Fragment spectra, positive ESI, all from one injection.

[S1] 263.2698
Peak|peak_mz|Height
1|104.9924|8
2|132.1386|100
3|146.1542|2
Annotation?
Ion formula probably C14H35N2O2+. It comes off at 33.3 min.
Peaks: 132.1386 C7H18NO+

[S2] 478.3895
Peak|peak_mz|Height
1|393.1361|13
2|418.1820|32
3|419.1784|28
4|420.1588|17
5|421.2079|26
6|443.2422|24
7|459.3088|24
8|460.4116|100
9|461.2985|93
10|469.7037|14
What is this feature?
Ion formula probably C29H52NO4+. This scan alone may not settle the call. It comes off at 33.5 min.

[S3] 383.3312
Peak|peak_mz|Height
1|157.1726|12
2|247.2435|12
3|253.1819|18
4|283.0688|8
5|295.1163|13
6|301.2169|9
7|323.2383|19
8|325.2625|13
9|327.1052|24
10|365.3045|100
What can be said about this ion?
Ion formula probably C27H43O+. This scan alone may not settle the call. It comes off at 34.0 min.

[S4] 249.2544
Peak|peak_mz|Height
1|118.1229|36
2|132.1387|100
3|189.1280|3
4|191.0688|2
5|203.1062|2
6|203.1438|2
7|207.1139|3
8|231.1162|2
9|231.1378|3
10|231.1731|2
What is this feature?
Fragments with one fitting formula: 132.1387 C7H18NO+, 118.1229 C6H16NO+. It comes off at 33.4 min.

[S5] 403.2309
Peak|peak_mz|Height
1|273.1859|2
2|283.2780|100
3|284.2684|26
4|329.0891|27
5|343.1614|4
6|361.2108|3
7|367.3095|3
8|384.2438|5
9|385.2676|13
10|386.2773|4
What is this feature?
Ion formula probably C20H35O8+. This scan alone may not settle the call. Much of the strong signal is not assigned to this ion. It comes off at 33.1 min.

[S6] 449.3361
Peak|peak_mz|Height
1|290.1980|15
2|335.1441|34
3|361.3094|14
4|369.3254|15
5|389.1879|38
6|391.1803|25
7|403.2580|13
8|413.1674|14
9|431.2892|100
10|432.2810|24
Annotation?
Ion formula probably C26H45N2O4+. This scan alone may not settle the call. It comes off at 33.1 min.

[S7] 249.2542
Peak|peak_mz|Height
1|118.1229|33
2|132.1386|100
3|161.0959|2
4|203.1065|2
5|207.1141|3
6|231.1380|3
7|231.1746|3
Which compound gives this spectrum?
Fragments with one fitting formula: 132.1386 C7H18NO+, 118.1229 C6H16NO+. It comes off at 33.9 min.

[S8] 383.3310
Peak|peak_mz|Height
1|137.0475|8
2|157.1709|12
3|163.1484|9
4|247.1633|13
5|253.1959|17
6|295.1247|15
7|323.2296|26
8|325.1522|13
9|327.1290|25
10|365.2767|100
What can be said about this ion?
Ion formula probably C27H43O+. This scan alone may not settle the call. It comes off at 33.6 min.

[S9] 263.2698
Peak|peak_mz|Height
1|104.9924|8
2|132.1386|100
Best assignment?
Ion formula probably C14H35N2O2+. It comes off at 33.7 min.
Peaks: 132.1386 C7H18NO+

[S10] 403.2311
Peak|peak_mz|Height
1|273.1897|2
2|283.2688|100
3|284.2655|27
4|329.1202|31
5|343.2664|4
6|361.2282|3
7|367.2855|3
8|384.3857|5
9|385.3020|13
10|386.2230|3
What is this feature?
Ion formula probably C20H35O8+. This scan alone may not settle the call. Much of the strong signal is not assigned to this ion. It comes off at 33.7 min.

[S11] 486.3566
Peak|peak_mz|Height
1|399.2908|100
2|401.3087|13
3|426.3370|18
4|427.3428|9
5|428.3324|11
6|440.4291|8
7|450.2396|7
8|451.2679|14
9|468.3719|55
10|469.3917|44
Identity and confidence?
Ion formula probably C30H48NO4+. This scan alone may not settle the call. It comes off at 33.7 min.
Peaks: 426.3370 C28H44NO2+; 401.3087 C29H39N+•; 399.2908 C26H39O3+
Ranked candidates for C30H44O4 [M+NH4]+: 3-oxoglycyrrhetinic acid, CC1(C(=O)O)CCC2(C)CCC3(C)C(=CC(=O)C4C5(C)CCC(=O)C(C)(C)C5CCC43C)C2C1 (0.21); other (0.79)

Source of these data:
Organism or sample type: Homo sapiens
MS platform: LTQ Velos ETD
Material: blood plasma
Clinical group: reference population, no known metabolic disease
Method: LC-MS/MS lipidomics positive mode
Data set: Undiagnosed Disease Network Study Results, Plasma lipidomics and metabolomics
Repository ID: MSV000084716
